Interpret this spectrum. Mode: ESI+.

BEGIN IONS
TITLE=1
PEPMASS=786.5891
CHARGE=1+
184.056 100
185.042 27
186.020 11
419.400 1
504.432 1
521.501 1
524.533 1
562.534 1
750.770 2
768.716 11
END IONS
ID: Tentative composition C44H83NO8P+. What was isolated is the M+2 isotope of that ion. It comes off at 1177 s.

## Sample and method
Source given for the study: soil microbial community
Instrument: LTQ Orbitrap Velos Pro
Method: LC-MS/MS positive mode, reversed-phase lipidomics
Treatment: dry soil, no rewetting
Material: arid grassland soil
Time: 0 min after wet-up
Study: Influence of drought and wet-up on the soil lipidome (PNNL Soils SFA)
